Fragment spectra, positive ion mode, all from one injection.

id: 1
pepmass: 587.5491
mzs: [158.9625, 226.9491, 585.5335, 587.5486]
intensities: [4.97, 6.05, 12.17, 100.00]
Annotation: Likely inorganic or metal-containing ion. This scan alone may not settle the call. Retention 12.7 min.

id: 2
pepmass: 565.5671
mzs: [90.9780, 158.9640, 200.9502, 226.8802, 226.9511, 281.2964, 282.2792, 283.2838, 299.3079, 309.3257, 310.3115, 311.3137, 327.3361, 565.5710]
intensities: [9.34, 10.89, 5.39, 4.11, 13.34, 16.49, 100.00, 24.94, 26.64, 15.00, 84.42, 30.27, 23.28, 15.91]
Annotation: Likely N-[2-(hexadecanoylamino)ethyl]octadecanamide, CCCCCCCCCCCCCCCCCC(=O)NCCNC(=O)CCCCCCCCCCCCCCC or a close isomer (C36H72N2O2, [M+H]+). This scan alone may not settle the call. Retention 13.1 min.
Peak assignments: m/z 565.5710 C36H73N2O2+ precursor; m/z 327.3361 C20H43N2O+; m/z 310.3115 C20H40NO+; m/z 309.3257 C20H41N2+; m/z 282.2792 C18H36NO+; m/z 281.2964 C18H37N2+
Candidates for C36H72N2O2 [M+H]+, with the chance of each: N-[2-(hexadecanoylamino)ethyl]octadecanamide, CCCCCCCCCCCCCCCCCC(=O)NCCNC(=O)CCCCCCCCCCCCCCC: 73%; other: 27%

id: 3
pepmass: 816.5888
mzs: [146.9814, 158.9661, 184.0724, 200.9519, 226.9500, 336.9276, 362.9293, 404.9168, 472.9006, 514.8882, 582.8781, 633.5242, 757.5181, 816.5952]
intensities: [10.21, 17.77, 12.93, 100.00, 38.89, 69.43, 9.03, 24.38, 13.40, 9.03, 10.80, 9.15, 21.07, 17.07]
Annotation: Ion formula probably C46H84NNaO7P+. Another ion of the same compound would help confirm this. Much of the strong signal is not assigned to this ion. Retention 13.2 min.

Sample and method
MS platform: maXis
Run type: blank
Method: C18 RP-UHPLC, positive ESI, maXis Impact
Dataset: Sytem wide MS class 2018 Food group 1 meat
